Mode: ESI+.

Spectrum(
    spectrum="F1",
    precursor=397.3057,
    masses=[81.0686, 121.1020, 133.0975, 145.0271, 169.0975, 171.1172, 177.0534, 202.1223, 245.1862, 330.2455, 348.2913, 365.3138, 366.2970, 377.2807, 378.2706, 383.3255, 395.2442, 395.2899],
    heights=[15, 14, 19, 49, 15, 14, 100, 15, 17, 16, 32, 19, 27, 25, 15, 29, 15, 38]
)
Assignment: No confident match or formula. tR 287 s.

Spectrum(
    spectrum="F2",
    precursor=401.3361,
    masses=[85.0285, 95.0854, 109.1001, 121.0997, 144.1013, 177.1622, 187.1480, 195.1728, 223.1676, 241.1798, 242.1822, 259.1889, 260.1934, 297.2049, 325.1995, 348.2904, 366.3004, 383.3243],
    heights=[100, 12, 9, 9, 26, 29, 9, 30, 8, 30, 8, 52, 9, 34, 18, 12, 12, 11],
    ann=["C4H5O2+", "C7H11+", "C8H13+", "C9H13+", "C7H14NO2+", "C13H21+", "C14H19+", "C13H23O+", "", "", "", "C14H27O4+", "", "", "", "", "", "C22H43N2O3+"]
)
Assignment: Ion C22H45N2O4+, likely [M+H]+ of C22H44N2O4; structure open. This scan alone may not settle the call. tR 288 s.

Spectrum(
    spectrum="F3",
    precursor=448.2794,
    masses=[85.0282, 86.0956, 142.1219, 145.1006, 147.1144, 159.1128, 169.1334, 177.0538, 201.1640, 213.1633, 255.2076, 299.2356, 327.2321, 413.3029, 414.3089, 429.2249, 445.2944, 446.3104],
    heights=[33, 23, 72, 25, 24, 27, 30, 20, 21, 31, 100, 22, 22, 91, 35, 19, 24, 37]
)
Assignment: Small ions: 169.1334 C9H17N2O+, 145.1006 C11H13+, 142.1219 C8H16NO+, 86.0956 C5H12N+, 85.0282 C4H5O2+. tR 290 s.

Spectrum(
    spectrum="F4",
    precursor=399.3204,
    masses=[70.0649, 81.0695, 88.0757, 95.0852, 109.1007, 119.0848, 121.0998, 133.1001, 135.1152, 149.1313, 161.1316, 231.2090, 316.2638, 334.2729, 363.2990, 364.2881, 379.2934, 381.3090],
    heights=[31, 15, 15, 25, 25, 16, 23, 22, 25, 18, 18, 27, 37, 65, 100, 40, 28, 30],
    ann=["C4H8N+", "C6H9+", "C4H10NO+", "C7H11+", "C8H13+", "C9H11+", "C9H13+", "C10H13+", "C10H15+", "C11H17+", "C12H17+", "", "", "C21H36NO2+", "C22H39N2O2+", "", "", "C22H41N2O3+"]
)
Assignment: Ion C22H43N2O4+, likely [M+H]+ of C22H42N2O4; structure open. tR 296 s.

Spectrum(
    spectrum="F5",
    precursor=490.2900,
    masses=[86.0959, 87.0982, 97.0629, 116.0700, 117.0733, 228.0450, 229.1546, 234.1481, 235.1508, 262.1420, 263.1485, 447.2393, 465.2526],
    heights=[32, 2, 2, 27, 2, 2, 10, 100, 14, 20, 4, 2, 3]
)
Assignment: Small ions: 116.0700 C5H10NO2+, 86.0959 C5H12N+. tR 296 s.

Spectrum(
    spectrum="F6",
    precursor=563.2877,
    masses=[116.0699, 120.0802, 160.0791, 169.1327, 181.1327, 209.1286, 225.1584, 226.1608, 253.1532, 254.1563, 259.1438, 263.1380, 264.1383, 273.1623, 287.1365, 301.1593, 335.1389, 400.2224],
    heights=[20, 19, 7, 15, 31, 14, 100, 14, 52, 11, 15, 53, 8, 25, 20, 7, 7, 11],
    ann=["C5H10NO2+", "C8H10N+", "C7H14NOS+", "C9H17N2O+", "C10H17N2O+", "", "C12H21N2O2+", "", "C13H21N2O3+", "", "C15H19N2O2+", "C14H19N2O3+", "", "", "", "", "C17H23N2O3S+", ""]
)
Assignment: Best ion formula, uncertain: C28H43N4O6S+. tR 296 s.

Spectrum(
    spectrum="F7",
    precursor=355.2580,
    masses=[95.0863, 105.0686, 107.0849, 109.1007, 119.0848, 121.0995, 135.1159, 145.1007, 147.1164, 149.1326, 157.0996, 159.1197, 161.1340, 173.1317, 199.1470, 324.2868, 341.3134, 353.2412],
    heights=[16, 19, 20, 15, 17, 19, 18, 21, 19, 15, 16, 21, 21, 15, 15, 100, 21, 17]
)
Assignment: Small ions: 173.1317 C13H17+, 147.1164 C11H15+, 145.1007 C11H13+, 135.1159 C10H15+, 119.0848 C9H11+, 109.1007 C8H13+, 107.0849 C8H11+, 105.0686 C8H9+. tR 303 s.

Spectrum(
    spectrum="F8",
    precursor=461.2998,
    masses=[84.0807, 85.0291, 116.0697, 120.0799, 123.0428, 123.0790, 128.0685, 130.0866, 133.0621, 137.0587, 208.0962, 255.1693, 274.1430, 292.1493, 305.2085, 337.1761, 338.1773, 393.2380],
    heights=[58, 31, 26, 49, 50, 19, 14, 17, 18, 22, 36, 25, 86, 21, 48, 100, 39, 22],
    ann=["C5H10N+", "", "C5H10NO2+", "C8H10N+", "C7H7O2+", "C8H11O+", "", "", "", "C8H9O2+", "C11H14NO3+", "C13H23N2O3+", "C16H20NO3+", "", "C19H29O3+", "", "", "C21H33N2O5+"]
)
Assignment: Ion C26H41N2O5+, likely [M+H]+ of C26H40N2O5; structure open. This scan alone may not settle the call. tR 306 s.

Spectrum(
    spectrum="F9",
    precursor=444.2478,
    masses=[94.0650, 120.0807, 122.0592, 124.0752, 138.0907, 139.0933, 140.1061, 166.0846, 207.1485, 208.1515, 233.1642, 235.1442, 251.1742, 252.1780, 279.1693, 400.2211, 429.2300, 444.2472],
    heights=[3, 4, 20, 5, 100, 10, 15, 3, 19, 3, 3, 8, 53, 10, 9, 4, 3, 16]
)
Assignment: Small ions: 140.1061 C8H14NO+, 138.0907 C8H12NO+. tR 306 s.

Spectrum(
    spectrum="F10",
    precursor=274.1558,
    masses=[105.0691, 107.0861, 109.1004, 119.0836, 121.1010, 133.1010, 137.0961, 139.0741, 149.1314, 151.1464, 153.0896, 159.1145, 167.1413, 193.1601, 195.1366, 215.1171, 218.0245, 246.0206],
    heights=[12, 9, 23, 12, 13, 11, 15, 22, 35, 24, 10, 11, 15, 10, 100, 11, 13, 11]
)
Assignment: Small ions: 149.1314 C11H17+, 137.0961 C9H13O+, 133.1010 C10H13+, 121.1010 C9H13+, 109.1004 C8H13+, 105.0691 C8H9+. tR 306 s.

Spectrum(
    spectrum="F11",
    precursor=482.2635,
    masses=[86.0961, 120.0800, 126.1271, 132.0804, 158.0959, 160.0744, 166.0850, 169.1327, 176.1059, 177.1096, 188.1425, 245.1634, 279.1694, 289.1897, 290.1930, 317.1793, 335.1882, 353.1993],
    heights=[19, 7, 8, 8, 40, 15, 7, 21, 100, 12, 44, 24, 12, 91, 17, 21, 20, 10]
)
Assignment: Small ions: 169.1327 C9H17N2O+, 158.0959 C11H12N+, 132.0804 C9H10N+, 126.1271 C8H16N+, 120.0800 C8H10N+, 86.0961 C5H12N+. tR 313 s.

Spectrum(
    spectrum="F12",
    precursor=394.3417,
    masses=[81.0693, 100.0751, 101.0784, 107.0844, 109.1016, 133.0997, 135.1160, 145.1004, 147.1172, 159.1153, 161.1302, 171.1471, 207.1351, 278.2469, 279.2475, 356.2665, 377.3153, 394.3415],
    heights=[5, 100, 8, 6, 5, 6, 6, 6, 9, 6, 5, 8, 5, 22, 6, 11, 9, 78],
    ann=["C6H9+", "C5H10NO+", "", "C8H11+", "C8H13+", "C10H13+", "C10H15+", "C11H13+", "", "C12H15+", "", "", "", "C18H32NO+", "", "", "C23H41N2O2+", "C23H44N3O2+ (precursor)"]
)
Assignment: Ion C23H44N3O2+, likely [M+H]+ of C23H43N3O2; structure open. tR 317 s.
Chance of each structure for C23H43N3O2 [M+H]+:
CCCCCC=CCC=CCCCC(=O)NCCCCNCCCNC(C)=O (in silico), p=0.14
other, p=0.86

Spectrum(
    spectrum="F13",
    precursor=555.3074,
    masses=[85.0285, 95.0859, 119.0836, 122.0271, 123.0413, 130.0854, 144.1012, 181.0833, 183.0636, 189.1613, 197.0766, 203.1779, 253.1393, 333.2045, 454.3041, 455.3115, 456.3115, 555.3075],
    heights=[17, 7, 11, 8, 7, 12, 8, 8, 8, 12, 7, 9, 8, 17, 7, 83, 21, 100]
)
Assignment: Small ions: 144.1012 C7H14NO2+, 85.0285 C4H5O2+. tR 321 s.

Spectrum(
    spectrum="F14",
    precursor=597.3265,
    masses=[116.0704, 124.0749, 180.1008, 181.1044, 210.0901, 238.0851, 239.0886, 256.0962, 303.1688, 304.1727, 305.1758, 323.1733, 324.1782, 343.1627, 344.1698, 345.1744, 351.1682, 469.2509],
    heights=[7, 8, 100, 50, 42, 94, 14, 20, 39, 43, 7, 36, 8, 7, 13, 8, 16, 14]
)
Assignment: Tentative formulas, best first: C32H45N4O7+ (96% of fragment height). Small ions: 116.0704 C5H10NO2+. tR 323 s.

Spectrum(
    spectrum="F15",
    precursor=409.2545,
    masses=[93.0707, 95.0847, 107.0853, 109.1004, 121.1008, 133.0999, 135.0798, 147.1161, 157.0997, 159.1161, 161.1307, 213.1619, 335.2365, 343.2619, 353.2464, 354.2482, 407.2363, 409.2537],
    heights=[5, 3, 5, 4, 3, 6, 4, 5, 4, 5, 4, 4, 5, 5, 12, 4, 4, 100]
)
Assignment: Tentative formulas, best first: C21H36F3O4+ (91% of fragment height). Small ions: 159.1161 C12H15+, 157.0997 C12H13+, 147.1161 C11H15+, 135.0798 C9H11O+, 133.0999 C10H13+, 121.1008 C9H13+, 109.1004 C8H13+, 107.0853 C8H11+, 95.0847 C7H11+. tR 324 s.

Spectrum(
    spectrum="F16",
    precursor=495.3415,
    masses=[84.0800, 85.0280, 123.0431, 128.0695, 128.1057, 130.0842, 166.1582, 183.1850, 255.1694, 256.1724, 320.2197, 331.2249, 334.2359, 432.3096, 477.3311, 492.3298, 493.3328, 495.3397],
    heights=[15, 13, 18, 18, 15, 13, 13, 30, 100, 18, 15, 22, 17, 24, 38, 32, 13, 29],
    ann=["C5H10N+", "C4H5O2+", "C7H7O2+", "C6H10NO2+", "C7H14NO+", "", "C11H20N+", "C11H23N2+", "C13H23N2O3+", "", "C19H30NO3+", "C21H31O3+", "C20H32NO3+", "C26H42NO4+", "C27H45N2O5+", "", "", ""]
)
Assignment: Best ion formula, uncertain: C27H47N2O6+. tR 325 s.

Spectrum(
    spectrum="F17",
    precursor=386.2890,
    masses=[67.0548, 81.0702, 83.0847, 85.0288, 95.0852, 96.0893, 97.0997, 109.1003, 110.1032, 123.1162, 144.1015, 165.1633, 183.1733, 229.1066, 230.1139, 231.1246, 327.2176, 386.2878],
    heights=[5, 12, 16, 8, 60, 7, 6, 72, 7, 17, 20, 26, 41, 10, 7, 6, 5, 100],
    ann=["C5H7+", "C6H9+", "C6H11+", "C4H5O2+", "C7H11+", "", "C7H13+", "C8H13+", "", "C9H15+", "C7H14NO2+", "C12H21+", "C12H23O+", "C11H17O5+", "", "", "", "C21H40NO5+ (precursor)"]
)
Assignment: Ion C21H40NO5+, likely [M+H]+ of C21H39NO5; structure open. tR 327 s.

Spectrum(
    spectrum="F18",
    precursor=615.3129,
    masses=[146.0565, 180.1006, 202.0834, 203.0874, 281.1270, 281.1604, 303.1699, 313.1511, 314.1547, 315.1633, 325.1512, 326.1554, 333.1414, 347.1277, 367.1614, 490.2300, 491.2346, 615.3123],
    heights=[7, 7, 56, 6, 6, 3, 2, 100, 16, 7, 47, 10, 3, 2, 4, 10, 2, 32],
    ann=["C7H9NNaO+", "C10H14NO2+", "C10H13NNaO2+", "", "C17H17N2O2+", "", "", "C16H22N2NaO3+", "", "", "C17H22N2NaO3+", "", "", "", "", "", "", "C33H44N4NaO6+ (precursor)"]
)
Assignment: [M+Na]+ of C33H44N4O6; best candidate, uncertain: Urobilinogen, CCC1=C(C)C(Cc2[nH]c(Cc3[nH]c(CC4NC(=O)C(C)=C4CC)c(C)c3CCC(=O)O)c(CCC(=O)O)c2C)NC1=O. Class: Tetrapyrroles and derivatives. tR 328 s.
Chance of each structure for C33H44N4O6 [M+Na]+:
Urobilinogen, CCC1=C(C)C(Cc2[nH]c(Cc3[nH]c(CC4NC(=O)C(C)=C4CC)c(C)c3CCC(=O)O)c(CCC(=O)O)c2C)NC1=O, p=0.56
CCC1=C(C)C(Cc2[nH]c(Cc3[nH]c(CC4NC(=O)C(CC)=C4C)c(C)c3CCC(=O)O)c(CCC(=O)O)c2C)NC1=O, p=0.16
other, p=0.28

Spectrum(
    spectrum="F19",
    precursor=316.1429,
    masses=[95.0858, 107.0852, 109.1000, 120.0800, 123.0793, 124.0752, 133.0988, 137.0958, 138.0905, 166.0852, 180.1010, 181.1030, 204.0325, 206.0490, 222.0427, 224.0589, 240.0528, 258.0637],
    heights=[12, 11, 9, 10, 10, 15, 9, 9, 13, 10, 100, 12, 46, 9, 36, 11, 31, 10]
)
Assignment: Small ions: 138.0905 C8H12NO+, 137.0958 C9H13O+, 124.0752 C7H10NO+, 120.0800 C8H10N+, 109.1000 C8H13+, 107.0852 C8H11+, 95.0858 C7H11+. tR 328 s.

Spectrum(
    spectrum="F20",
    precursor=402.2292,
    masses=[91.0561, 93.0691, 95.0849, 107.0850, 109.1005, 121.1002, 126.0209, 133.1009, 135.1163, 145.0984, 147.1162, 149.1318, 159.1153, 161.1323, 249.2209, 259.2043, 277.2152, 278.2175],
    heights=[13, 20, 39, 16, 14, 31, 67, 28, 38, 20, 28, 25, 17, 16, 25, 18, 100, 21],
    ann=["", "C7H9+", "C7H11+", "C8H11+", "C8H13+", "C9H13+", "C2H8NO3S+", "C10H13+", "C10H15+", "", "C11H15+", "C11H17+", "C12H15+", "C12H17+", "C17H29O+", "C18H27O+", "C18H29O2+", ""]
)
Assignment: A weak lead: FA 18:3;O amide of taurine, C20H35NO5S, [M+H]+. tR 334 s.

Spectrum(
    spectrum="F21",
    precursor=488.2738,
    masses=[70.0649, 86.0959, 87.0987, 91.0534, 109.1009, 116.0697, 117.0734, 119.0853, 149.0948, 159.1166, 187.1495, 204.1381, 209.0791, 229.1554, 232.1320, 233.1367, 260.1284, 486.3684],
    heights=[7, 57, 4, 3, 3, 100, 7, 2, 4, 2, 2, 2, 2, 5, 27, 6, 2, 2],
    ann=["C4H8N+", "C5H12N+", "", "", "", "C5H10NO2+", "", "", "", "", "", "", "", "", "C14H18NO2+", "", "", ""]
)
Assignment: Best ion formula, uncertain: C26H38N3O6+. Class: Carboxylic acids and derivatives. tR 335 s.

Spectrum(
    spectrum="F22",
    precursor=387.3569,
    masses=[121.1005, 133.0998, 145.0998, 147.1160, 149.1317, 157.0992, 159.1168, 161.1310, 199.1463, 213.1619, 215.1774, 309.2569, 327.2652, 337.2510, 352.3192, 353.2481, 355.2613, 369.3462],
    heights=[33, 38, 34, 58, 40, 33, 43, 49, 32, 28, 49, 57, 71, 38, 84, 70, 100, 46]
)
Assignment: Mass differences fit H2O to 369.3462, H2O + NH3 to 352.3192. Small ions: 161.1310 C12H17+, 149.1317 C11H17+, 147.1160 C11H15+, 145.0998 C11H13+, 133.0998 C10H13+, 121.1005 C9H13+. tR 335 s.

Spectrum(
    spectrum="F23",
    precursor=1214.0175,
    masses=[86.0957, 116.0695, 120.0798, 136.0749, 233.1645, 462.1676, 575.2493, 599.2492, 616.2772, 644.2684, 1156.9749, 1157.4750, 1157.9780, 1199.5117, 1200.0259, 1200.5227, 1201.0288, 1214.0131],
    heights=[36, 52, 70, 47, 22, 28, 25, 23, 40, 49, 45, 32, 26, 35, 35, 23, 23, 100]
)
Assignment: Small ions: 136.0749 C8H10NO+, 120.0798 C8H10N+, 116.0695 C5H10NO2+, 86.0957 C5H12N+. tR 337 s.

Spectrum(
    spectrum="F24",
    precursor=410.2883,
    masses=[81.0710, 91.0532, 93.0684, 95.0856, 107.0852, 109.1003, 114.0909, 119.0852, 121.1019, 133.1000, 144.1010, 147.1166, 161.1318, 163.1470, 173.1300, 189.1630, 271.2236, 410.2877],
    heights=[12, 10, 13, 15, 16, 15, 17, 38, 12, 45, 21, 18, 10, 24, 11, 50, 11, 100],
    ann=["", "C7H7+", "C7H9+", "C7H11+", "C8H11+", "C8H13+", "C6H12NO+", "C9H11+", "", "C10H13+", "C7H14NO2+", "C11H15+", "C12H17+", "C12H19+", "", "C14H21+", "", "C23H40NO5+ (precursor)"]
)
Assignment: Ion C23H40NO5+, likely [M+H]+ of C23H39NO5; structure open. tR 338 s.

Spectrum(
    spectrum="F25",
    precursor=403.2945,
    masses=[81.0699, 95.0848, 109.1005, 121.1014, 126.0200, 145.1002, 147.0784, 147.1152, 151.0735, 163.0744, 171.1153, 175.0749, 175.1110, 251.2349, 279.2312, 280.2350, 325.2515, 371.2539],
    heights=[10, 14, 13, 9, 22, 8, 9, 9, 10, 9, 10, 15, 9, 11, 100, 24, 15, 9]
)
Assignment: Tentative formulas, best first: C24H39N2O3+ (77% of fragment height). Small ions: 171.1153 C13H15+, 147.1152 C11H15+, 145.1002 C11H13+, 109.1005 C8H13+, 95.0848 C7H11+, 81.0699 C6H9+. tR 351 s.

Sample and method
Source: Mus musculus
Mass spectrometer: maXis
Preparation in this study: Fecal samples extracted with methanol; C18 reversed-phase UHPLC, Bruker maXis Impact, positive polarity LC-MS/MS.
Sample: method: C18 RP-UHPLC, positive mode, maXis Impact; extract: methanol; material: feces
Data set: SEED Mouse Fecal
